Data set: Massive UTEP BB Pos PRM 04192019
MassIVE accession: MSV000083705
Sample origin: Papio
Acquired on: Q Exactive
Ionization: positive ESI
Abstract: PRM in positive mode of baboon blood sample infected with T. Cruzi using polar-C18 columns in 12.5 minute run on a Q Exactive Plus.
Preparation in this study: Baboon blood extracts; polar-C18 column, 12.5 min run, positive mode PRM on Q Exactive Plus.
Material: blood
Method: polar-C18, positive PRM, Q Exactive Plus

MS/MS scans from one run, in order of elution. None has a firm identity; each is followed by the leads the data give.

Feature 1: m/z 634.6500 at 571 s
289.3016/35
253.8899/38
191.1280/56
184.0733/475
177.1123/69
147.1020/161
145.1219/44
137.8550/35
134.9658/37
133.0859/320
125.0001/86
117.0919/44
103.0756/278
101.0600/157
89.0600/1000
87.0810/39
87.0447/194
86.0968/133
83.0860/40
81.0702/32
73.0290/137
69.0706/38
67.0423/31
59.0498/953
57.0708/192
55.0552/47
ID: Low-mass fragments fit 89.0600 C4H9O2+, 87.0447 C4H7O2+, 86.0968 C5H12N+, 73.0290 C3H5O2+, 59.0498 C3H7O+, 57.0708 C4H9+.

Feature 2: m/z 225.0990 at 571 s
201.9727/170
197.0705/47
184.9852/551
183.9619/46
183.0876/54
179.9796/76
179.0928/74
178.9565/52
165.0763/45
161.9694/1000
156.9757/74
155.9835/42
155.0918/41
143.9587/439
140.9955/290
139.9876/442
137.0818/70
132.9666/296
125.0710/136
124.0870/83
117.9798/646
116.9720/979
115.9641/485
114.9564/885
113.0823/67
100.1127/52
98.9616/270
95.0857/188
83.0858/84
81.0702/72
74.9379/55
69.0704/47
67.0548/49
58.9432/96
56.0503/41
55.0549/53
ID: Likely inorganic or metal-containing ion. A better scan would help confirm this. Estimated probability 0.78.

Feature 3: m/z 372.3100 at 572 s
356.2101/599
344.1764/185
283.2625/1000 <C18H35O2+ (C3H7NO2 lost)>
184.0733/221
133.0861/42
89.0603/51
81.0701/94 <C6H9+>
73.0290/174 <C3H5O2+>
71.0861/65 <C5H11+>
57.0706/204 <C4H9+>
ID: Best ion formula, uncertain: C21H42NO4+. A better scan would help confirm this. Estimated probability 0.70.

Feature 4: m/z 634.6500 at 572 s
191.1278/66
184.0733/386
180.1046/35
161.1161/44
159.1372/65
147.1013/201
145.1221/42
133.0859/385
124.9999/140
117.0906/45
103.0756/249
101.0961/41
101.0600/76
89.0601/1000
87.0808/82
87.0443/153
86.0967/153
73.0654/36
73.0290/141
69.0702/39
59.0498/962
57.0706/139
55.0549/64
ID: Low-mass fragments fit 89.0601 C4H9O2+, 87.0443 C4H7O2+, 86.0967 C5H12N+, 73.0290 C3H5O2+, 59.0498 C3H7O+, 57.0706 C4H9+, 55.0549 C4H7+.

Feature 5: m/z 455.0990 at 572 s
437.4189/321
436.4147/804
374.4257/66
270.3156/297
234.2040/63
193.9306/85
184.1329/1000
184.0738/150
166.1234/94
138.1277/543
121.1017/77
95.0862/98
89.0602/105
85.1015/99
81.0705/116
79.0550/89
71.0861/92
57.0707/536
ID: Low-mass fragments fit 121.1017 C9H13+, 95.0862 C7H11+, 89.0602 C4H9O2+, 85.1015 C6H13+, 81.0705 C6H9+, 79.0550 C6H7+, 71.0861 C5H11+, 57.0707 C4H9+.

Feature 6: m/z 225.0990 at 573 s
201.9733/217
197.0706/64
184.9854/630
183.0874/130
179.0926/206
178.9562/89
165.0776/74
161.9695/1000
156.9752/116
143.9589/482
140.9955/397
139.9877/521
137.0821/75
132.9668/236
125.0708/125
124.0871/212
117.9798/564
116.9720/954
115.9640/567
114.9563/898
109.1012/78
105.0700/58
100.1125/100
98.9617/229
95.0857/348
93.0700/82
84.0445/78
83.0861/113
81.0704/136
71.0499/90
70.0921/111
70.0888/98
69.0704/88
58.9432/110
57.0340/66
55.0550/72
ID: Likely inorganic or metal-containing ion. A better scan would help confirm this. Estimated probability 0.78.

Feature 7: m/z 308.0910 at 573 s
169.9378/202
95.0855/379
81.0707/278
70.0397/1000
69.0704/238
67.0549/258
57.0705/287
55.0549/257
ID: Best ion formula, uncertain: C18H14NO4+. A better scan would help confirm this.

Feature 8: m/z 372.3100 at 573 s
356.2109/626
345.1729/57
344.1754/103
307.9268/49
283.2627/1000 <C18H35O2+ (C3H7NO2 lost)>
251.1170/45
247.7908/46
184.0737/96
95.0855/64 <C7H11+>
89.0603/104
86.8979/44
81.0703/48 <C6H9+>
73.0289/231 <C3H5O2+>
71.0861/72 <C5H11+>
70.0559/47
66.9552/41
57.0707/69 <C4H9+>
50.9946/54
ID: Best ion formula, uncertain: C21H42NO4+. A better scan would help confirm this. Estimated probability 0.70.
